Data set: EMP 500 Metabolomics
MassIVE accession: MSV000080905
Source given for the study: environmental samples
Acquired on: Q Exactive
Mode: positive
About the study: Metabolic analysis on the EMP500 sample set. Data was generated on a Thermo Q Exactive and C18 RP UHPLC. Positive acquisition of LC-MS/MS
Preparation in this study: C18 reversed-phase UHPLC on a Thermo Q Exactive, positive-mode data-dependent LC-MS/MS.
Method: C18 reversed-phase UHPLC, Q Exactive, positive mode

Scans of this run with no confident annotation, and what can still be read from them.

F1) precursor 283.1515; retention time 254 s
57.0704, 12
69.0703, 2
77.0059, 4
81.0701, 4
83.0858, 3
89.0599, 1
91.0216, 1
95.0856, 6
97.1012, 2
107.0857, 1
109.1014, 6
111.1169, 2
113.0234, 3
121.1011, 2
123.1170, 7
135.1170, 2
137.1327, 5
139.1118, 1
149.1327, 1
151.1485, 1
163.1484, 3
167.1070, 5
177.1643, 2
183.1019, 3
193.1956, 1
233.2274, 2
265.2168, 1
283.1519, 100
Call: Ion C13H24NaO5+, likely [M+Na]+ of C13H24O5; structure open. This ion alone may not settle the call.
Assigned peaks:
- 283.1519: C13H24NaO5+ precursor
- 183.1019: C10H15O3+ loss of C3H9NaO2
- 167.1070: C10H15O2+ loss of C3H9NaO3
- 163.1484: C12H19+ loss of CH5NaO5
- 151.1485: C11H19+ loss of C2H5NaO5
- 149.1327: C11H17+ loss of C2H7NaO5
- 139.1118: C9H15O+ loss of C4H9NaO4
- 137.1327: C10H17+ loss of C3H7NaO5
- 135.1170: C10H15+ loss of C3H9NaO5
- 123.1170: C9H15+ loss of C4H9NaO5
- 121.1011: C9H13+ loss of C4H11NaO5
- 113.0234: C5H5O3+ loss of C8H19NaO2
- 111.1169: C8H15+ loss of C5H9NaO5
- 109.1014: C8H13+ loss of C5H11NaO5
- 107.0857: C8H11+ loss of C5H13NaO5
- 97.1012: C7H13+ loss of C6H11NaO5
- 95.0856: C7H11+ loss of C6H13NaO5
- 89.0599: C4H9O2+ loss of C9H15NaO3
- 83.0858: C6H11+
- 81.0701: C6H9+
- 69.0703: C5H9+
- 57.0704: C4H9+

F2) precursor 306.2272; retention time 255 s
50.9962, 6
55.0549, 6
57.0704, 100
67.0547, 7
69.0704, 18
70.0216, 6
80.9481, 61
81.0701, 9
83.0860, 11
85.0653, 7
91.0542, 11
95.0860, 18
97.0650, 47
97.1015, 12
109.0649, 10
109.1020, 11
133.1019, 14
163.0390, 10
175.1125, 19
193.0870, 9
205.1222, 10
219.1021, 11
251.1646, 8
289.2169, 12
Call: Low-mass fragments fit 133.1019 C10H13+, 109.1020 C8H13+, 97.1015 C7H13+, 97.0650 C6H9O+, 95.0860 C7H11+, 91.0542 C7H7+, 85.0653 C5H9O+, 83.0860 C6H11+, 81.0701 C6H9+, 69.0704 C5H9+, 67.0547 C5H7+, 57.0704 C4H9+, 55.0549 C4H7+. No confident formula. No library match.

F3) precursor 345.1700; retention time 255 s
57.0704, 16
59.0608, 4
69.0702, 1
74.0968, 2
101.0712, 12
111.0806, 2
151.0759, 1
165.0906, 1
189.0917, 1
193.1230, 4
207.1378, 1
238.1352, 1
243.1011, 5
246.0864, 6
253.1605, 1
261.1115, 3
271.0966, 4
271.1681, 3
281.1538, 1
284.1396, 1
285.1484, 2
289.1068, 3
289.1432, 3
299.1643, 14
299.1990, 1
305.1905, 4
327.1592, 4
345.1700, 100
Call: Ion C20H25O5+, likely [M+H]+ of C20H24O5; structure open.
Assigned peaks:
- 345.1700: C20H25O5+ precursor
- 327.1592: C20H23O4+ loss of H2O
- 299.1643: C19H23O3+ loss of CH2O2
- 289.1432: C17H21O4+ loss of C3H4O
- 289.1068: C16H17O5+ loss of C4H8
- 285.1484: C18H21O3+ loss of C2H4O2
- 281.1538: C19H21O2+ loss of CH2O2 + H2O
- 271.1681: C18H23O2+ loss of C2H2O3
- 271.0966: C16H15O4+ loss of C4H10O
- 261.1115: C15H17O4+ loss of C5H8O
- 243.1011: C15H15O3+ loss of C5H10O2
- 207.1378: C13H19O2+ loss of C7H6O3
- 193.1230: C12H17O2+ loss of C8H8O3
- 189.0917: C12H13O2+ loss of C8H12O3
- 165.0906: C10H13O2+ loss of C10H12O3
- 151.0759: C9H11O2+ loss of C11H14O3
- 111.0806: C7H11O+
- 69.0702: C5H9+
- 57.0704: C4H9+

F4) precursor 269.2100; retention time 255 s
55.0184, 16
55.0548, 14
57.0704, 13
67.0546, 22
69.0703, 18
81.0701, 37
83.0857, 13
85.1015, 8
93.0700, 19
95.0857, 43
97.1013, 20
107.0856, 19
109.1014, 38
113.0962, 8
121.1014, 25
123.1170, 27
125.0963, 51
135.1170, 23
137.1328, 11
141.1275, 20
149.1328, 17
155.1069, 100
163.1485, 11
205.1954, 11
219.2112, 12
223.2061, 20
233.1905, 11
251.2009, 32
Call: Tentatively the lipid FA 16:2;O (C16H28O3, [M+H]+).
Assigned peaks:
- 251.2009: C16H27O2+ loss of H2O
- 233.1905: C16H25O+ loss of 2 H2O
- 223.2061: C15H27O+ loss of CH2O2
- 205.1954: C15H25+ loss of CH2O2 + H2O
- 163.1485: C12H19+ loss of C4H10O3
- 155.1069: C9H15O2+ loss of C7H14O
- 149.1328: C11H17+ loss of C5H12O3
- 141.1275: C9H17O+ loss of C7H12O2
- 137.1328: C10H17+ loss of C6H12O3
- 135.1170: C10H15+ loss of C6H14O3
- 125.0963: C8H13O+ loss of C8H16O2
- 123.1170: C9H15+ loss of C7H14O3
- 121.1014: C9H13+ loss of C7H16O3
- 113.0962: C7H13O+ loss of C9H16O2
- 109.1014: C8H13+ loss of C8H16O3
- 107.0856: C8H11+ loss of C8H18O3
- 97.1013: C7H13+ loss of C9H16O3
- 95.0857: C7H11+ loss of C9H18O3
- 93.0700: C7H9+ loss of C9H20O3
- 85.1015: C6H13+ loss of C10H16O3
- 83.0857: C6H11+ loss of C10H18O3
- 81.0701: C6H9+ loss of C10H20O3
- 69.0703: C5H9+
- 67.0546: C5H7+
- 57.0704: C4H9+
- 55.0548: C4H7+
- 55.0184: C3H3O+

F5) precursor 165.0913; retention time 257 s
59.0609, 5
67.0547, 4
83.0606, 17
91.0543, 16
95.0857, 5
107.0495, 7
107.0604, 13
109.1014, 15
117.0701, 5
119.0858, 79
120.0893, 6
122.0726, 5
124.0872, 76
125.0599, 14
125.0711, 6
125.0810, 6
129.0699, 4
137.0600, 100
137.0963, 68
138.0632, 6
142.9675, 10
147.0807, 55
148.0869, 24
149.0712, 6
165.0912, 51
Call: Ion C10H13O2+, likely [M+H]+ of C10H12O2; structure open.
Structure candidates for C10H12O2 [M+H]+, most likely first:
- 18% Thymoquinone, CC1=CC(=O)C(C(C)C)=CC1=O
- 11% 3-methyl-6-propan-2-ylcyclohexa-3,5-diene-1,2-dione, CC1=CC=C(C(C)C)C(=O)C1=O
- 6% Duroquinone, CC1=C(C)C(=O)C(C)=C(C)C1=O
- 4% 2-methyl-6-propan-2-ylcyclohexa-2,5-diene-1,4-dione, CC1=CC(=O)C=C(C(C)C)C1=O
- 4% 2,6-dimethyl-2,3-dihydro-1-benzofuran-4-ol, Cc1cc(O)c2c(c1)OC(C)C2
- 57% something else
Assigned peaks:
- 165.0912: C10H13O2+ precursor
- 147.0807: C10H11O+ loss of H2O
- 137.0963: C9H13O+ loss of CO
- 137.0600: C8H9O2+ loss of C2H4
- 129.0699: C10H9+ loss of 2 H2O
- 125.0599: C7H9O2+ loss of C3H4
- 119.0858: C9H11+ loss of CH2O2
- 117.0701: C9H9+ loss of CH4O2
- 109.1014: C8H13+ loss of C2O2
- 107.0495: C7H7O+ loss of C3H6O
- 95.0857: C7H11+ loss of C3H2O2
- 91.0543: C7H7+ loss of C3H6O2
- 67.0547: C5H7+ loss of C5H6O2

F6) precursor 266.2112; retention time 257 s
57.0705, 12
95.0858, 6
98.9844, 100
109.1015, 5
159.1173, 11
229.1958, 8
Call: Low-mass fragments fit 109.1015 C8H13+, 95.0858 C7H11+, 57.0705 C4H9+. No confident formula. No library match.

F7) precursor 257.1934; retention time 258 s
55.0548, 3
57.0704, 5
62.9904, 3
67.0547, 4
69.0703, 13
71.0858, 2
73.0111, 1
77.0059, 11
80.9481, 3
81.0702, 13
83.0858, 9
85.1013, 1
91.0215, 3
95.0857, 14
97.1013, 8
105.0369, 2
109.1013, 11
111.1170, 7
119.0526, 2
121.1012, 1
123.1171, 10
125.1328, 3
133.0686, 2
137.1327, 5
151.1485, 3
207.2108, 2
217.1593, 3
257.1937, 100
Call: Formula candidates: C15H29OS+ 0.84. If C15H29OS+: peaks explained: 207.2108 C15H27+, 151.1485 C11H19+, 137.1327 C10H17+, 133.0686 C6H13OS+, 125.1328 C9H17+, 123.1171 C9H15+, 121.1012 C9H13+, 119.0526 C5H11OS+, 111.1170 C8H15+, 109.1013 C8H13+, 105.0369 C4H9OS+, 97.1013 C7H13+, 95.0857 C7H11+, 91.0215 C3H7OS+, 85.1013 C6H13+, 83.0858 C6H11+, 81.0702 C6H9+, 77.0059 C2H5OS+, 73.0111 C3H5S+, 71.0858 C5H11+, 69.0703 C5H9+, 67.0547 C5H7+, 62.9904 CH3OS+, 57.0704 C4H9+, 55.0548 C4H7+. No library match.

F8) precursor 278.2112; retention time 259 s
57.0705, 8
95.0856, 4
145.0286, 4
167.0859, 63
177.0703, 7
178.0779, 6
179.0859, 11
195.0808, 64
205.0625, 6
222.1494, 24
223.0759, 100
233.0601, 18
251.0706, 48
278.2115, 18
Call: Tentative composition C17H28NO2+. Some main peaks are unassigned, so the spectrum may be mixed.

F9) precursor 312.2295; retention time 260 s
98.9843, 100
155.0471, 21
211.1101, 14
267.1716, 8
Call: Ion C14H35NO4P+, likely [M+NH4]+ of C14H31O4P; structure open. Likely class: Organic phosphoric acids and derivatives.
Structure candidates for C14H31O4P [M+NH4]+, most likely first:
- 11% dibutyl hexyl phosphate, CCCCCCOP(=O)(OCCCC)OCCCC
- 4% butyl ethyl octyl phosphate, CCCCCCCCOP(=O)(OCC)OCCCC
- 85% something else
Assigned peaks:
- 267.1716: C12H28O4P+ loss of C2H7N
- 211.1101: C8H20O4P+ loss of C6H15N
- 155.0471: C4H12O4P+ loss of C10H23N
- 98.9843: H4O4P+

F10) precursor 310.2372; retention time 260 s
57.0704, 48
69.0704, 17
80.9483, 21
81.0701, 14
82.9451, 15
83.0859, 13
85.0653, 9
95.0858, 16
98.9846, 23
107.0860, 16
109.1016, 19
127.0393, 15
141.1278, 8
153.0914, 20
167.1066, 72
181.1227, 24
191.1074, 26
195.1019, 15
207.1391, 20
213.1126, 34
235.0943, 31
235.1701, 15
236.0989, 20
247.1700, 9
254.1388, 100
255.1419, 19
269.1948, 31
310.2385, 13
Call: Tentative composition C18H32NO3+.
Assigned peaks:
- 310.2385: C18H32NO3+ precursor
- 247.1700: C16H23O2+ loss of C2H9NO
- 235.1701: C15H23O2+ loss of C3H9NO
- 207.1391: C13H19O2+ loss of C5H13NO
- 195.1019: C11H15O3+ loss of C7H17N
- 181.1227: C11H17O2+ loss of C7H15NO
- 167.1066: C10H15O2+ loss of C8H17NO
- 153.0914: C9H13O2+ loss of C9H19NO
- 141.1278: C9H17O+ loss of C9H15NO2
- 127.0393: C6H7O3+ loss of C12H25N
- 109.1016: C8H13+
- 107.0860: C8H11+
- 95.0858: C7H11+
- 85.0653: C5H9O+
- 83.0859: C6H11+
- 81.0701: C6H9+
- 69.0704: C5H9+
- 57.0704: C4H9+

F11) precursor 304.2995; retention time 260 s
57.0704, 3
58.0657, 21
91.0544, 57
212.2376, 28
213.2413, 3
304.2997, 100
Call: [M]+ of C21H38N; a weak lead is Benzododecinium, CCCCCCCCCCCC[N+](C)(C)Cc1ccccc1 or something close to it. Likely class: Benzene and substituted derivatives.
Structure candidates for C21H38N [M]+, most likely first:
- 69% Benzododecinium, CCCCCCCCCCCC[N+](C)(C)Cc1ccccc1
- 31% something else
Assigned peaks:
- 304.2997: C21H38N+ precursor
- 212.2376: C14H30N+ loss of C7H8
- 91.0544: C7H7+
- 58.0657: C3H8N+
- 57.0704: C4H9+

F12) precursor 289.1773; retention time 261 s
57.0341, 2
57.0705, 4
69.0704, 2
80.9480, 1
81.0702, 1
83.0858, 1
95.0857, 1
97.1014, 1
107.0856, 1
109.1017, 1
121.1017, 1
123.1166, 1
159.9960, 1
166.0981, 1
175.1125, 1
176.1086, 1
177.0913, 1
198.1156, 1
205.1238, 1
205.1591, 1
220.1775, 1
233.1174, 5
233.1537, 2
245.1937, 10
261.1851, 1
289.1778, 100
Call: The ion is C16H26NaO3+. This ion alone may not settle the call.

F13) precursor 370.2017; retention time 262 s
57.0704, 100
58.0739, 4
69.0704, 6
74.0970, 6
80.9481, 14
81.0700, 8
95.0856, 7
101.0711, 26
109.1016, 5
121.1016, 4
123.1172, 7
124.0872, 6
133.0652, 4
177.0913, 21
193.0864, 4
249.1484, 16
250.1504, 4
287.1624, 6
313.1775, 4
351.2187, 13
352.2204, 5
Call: Tentative composition C22H28NO4+. A better scan would help confirm this.
Assigned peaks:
- 249.1484: C15H21O3+ loss of C7H7NO
- 193.0864: C11H13O3+ loss of C11H15NO
- 177.0913: C11H13O2+ loss of C11H15NO2
- 133.0652: C9H9O+
- 123.1172: C9H15+
- 121.1016: C9H13+
- 109.1016: C8H13+
- 95.0856: C7H11+
- 81.0700: C6H9+
- 74.0970: C4H12N+
- 69.0704: C5H9+
- 57.0704: C4H9+

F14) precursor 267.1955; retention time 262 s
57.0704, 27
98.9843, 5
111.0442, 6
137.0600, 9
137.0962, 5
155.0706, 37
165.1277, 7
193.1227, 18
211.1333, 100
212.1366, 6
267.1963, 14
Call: Ion C16H27O3+, likely [M+H]+ of C16H26O3; structure open.
Assigned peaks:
- 267.1963: C16H27O3+ precursor
- 211.1333: C12H19O3+ loss of C4H8
- 193.1227: C12H17O2+ loss of C4H10O
- 165.1277: C11H17O+ loss of C5H10O2
- 155.0706: C8H11O3+ loss of C8H16
- 137.0962: C9H13O+ loss of C7H14O2
- 137.0600: C8H9O2+ loss of C8H18O
- 111.0442: C6H7O2+ loss of C10H20O
- 57.0704: C4H9+

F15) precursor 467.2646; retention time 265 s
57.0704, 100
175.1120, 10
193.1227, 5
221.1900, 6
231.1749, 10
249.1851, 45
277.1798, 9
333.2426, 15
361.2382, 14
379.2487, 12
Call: Tentative composition C25H39O8+. A better scan would help confirm this.
Assigned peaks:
- 379.2487: C22H35O5+ loss of C3H4O3
- 361.2382: C22H33O4+ loss of C3H6O4
- 333.2426: C21H33O3+ loss of C4H6O5
- 277.1798: C17H25O3+ loss of C8H14O5
- 249.1851: C16H25O2+
- 231.1749: C16H23O+
- 221.1900: C15H25O+
- 193.1227: C12H17O2+
- 175.1120: C12H15O+
- 57.0704: C4H9+
